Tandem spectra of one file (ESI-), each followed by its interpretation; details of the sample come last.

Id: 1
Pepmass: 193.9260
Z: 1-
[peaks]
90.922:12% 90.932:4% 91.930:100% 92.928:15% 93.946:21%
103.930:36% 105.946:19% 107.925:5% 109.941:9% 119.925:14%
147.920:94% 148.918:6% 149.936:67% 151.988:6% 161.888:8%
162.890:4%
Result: Likely inorganic or metal-containing ion. Estimated probability 0.80. Observed at 26.9 min. Collision energy 21.5.

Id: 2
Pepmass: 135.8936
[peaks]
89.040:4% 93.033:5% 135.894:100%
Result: Likely inorganic or metal-containing ion. This scan alone may not settle the call. Estimated probability 0.78. Observed at 26.9 min. Collision energy 21.5.

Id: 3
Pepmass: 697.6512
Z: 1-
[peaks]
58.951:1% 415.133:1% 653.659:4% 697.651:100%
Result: Tentative composition C47H85O3-. This scan alone may not settle the call. Estimated probability 0.80. Observed at 27.0 min. Collision energy 21.5.
Assigned peaks: m/z 697.651 C47H85O3- precursor; m/z 653.659 C46H85O- loss of CO2

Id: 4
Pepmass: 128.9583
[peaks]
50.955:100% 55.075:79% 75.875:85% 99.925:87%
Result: Likely inorganic or metal-containing ion. Estimated probability 0.65. The spectrum may be mixed. Observed at 27.0 min. Collision energy 21.5.

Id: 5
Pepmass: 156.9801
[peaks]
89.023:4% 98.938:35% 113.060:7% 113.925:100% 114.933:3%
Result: Likely inorganic or metal-containing ion. Estimated probability 0.80. Observed at 26.9 min. Collision energy 21.5.

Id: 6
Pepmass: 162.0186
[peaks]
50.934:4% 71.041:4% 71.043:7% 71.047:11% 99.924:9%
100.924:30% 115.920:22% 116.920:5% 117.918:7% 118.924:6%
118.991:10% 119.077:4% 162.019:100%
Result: Likely inorganic or metal-containing ion. Estimated probability 0.80. The spectrum may be mixed. Observed at 26.9 min. Collision energy 21.5.

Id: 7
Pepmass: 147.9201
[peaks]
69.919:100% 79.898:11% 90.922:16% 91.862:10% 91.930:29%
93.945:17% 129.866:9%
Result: Likely inorganic or metal-containing ion. Estimated probability 0.80. Observed at 26.9 min. Collision energy 21.5.

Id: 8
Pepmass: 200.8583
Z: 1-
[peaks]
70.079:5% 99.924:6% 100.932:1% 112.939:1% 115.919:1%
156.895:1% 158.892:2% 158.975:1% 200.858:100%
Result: Likely inorganic or metal-containing ion. Estimated probability 0.80. Observed at 26.9 min. Collision energy 21.5.

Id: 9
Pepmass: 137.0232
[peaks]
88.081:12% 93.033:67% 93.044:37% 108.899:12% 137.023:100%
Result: Likely inorganic or metal-containing ion. This scan alone may not settle the call. Estimated probability 0.78. The spectrum may be mixed. Observed at 26.9 min. Collision energy 21.5.

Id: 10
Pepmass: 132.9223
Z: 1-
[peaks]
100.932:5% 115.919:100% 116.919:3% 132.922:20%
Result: Likely inorganic or metal-containing ion. This scan alone may not settle the call. Estimated probability 0.78. Observed at 26.9 min. Collision energy 21.5.

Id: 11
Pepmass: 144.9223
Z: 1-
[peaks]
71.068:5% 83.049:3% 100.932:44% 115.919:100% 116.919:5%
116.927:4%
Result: Likely inorganic or metal-containing ion. Estimated probability 0.80. Observed at 26.9 min. Collision energy 21.5.

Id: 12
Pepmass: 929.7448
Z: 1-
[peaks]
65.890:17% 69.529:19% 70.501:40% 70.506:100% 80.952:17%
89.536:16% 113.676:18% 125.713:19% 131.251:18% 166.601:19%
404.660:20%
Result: Tentative composition C57H101O9-. This scan alone may not settle the call. Some main peaks are unassigned, so the spectrum may be mixed. Observed at 27.0 min. Collision energy 21.5.

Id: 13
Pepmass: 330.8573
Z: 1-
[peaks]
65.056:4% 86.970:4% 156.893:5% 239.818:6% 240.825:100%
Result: Likely inorganic or metal-containing ion. This scan alone may not settle the call. Estimated probability 0.78. Observed at 26.9 min. Collision energy 21.5.

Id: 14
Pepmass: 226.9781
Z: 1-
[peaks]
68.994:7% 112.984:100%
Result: Likely inorganic or metal-containing ion. This scan alone may not settle the call. Estimated probability 0.78. Observed at 27.0 min. Collision energy 21.5.

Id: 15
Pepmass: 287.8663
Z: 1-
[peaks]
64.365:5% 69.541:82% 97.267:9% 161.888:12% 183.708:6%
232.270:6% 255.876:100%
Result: Likely inorganic or metal-containing ion. This scan alone may not settle the call. Estimated probability 0.78. Observed at 27.0 min. Collision energy 21.5.

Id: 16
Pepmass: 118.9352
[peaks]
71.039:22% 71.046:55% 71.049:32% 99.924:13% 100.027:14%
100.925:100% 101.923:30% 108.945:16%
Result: Likely inorganic or metal-containing ion. Estimated probability 0.80. The spectrum may be mixed. Observed at 27.0 min. Collision energy 21.5.

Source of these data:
Species: Solanum lycopersicum
MS platform: Thermo Q Exactive Plus Orbitrap
Study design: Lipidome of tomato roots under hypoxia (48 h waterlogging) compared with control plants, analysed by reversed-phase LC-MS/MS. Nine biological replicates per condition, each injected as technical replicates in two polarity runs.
Treatment: control (no waterlogging)
Extract: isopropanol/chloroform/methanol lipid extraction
Material: roots
Strain: Moneymaker
Method: C30 reversed phase, negative mode
Data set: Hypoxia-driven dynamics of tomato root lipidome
